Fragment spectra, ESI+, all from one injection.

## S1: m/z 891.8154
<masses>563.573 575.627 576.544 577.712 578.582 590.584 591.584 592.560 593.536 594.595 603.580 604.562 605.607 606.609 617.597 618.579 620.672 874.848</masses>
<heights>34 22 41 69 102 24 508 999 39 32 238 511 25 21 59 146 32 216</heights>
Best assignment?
Tentative composition C56H108NO6+. The selected precursor is its M+1 isotope peak. Eluted at 71.1 min.

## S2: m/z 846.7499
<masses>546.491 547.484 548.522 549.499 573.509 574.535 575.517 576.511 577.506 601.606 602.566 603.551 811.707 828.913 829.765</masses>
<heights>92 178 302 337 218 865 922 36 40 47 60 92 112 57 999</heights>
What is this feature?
Composition C53H100NO6+; not identified further. A better scan would help confirm this. Eluted at 68.4 min.

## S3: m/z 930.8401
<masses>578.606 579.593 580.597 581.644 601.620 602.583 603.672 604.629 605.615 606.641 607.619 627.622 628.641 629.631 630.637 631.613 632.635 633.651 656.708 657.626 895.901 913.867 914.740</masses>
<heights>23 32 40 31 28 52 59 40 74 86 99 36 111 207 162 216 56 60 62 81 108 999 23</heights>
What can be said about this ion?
Composition C59H110NO6+; not identified further. The selected precursor is its M+2 isotope peak. Eluted at 71.3 min.

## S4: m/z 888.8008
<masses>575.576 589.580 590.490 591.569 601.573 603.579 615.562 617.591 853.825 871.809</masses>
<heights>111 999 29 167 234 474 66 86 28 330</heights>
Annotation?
Tentative composition C56H106NO6+. Eluted at 70.5 min.
Peaks: 591.569: C39H75O3+; 575.576: C39H75O2+

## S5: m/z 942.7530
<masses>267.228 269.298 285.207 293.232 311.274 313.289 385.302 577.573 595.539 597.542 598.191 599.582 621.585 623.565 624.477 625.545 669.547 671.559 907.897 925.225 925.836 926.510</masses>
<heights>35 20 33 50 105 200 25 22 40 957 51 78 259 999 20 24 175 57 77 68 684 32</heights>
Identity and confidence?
Tentative composition C61H100NO6+. Likely class: Glycerolipids. Eluted at 68.1 min.
Peaks: 671.559: C43H75O5+; 669.547: C43H73O5+; 623.565: C42H73NO2+•; 621.585: C43H75NO+•; 597.542: C44H69+; 313.289: C23H37+; 311.274: C23H35+; 293.232: C15H33O5+

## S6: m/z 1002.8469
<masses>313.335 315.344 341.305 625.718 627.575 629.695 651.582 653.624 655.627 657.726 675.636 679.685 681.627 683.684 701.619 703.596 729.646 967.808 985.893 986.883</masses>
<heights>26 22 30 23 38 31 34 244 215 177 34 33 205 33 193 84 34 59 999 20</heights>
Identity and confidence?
Tentative composition C65H112NO6+. Eluted at 70.6 min.

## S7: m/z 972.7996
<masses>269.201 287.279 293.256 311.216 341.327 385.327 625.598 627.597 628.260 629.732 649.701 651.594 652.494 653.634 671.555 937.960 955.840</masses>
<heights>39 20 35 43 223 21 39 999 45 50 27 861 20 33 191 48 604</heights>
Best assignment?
Tentative composition C63H106NO6+. Eluted at 69.8 min.
Peaks: 651.594: C41H79O5+; 627.597: C42H77NO2+•

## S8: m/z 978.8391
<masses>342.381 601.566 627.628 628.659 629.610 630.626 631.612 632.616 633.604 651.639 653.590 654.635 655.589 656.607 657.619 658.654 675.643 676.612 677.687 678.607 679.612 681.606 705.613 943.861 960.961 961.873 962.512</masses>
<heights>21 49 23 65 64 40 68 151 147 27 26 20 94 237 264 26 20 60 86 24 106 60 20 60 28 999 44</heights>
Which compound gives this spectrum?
Tentative composition C63H110NO6+. The selected precursor is its M+2 isotope peak. Eluted at 70.6 min.

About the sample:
Organism: Mus musculus
Acquired on: LTQ Orbitrap Velos Pro
Material: lung
Time: 4 days
Method: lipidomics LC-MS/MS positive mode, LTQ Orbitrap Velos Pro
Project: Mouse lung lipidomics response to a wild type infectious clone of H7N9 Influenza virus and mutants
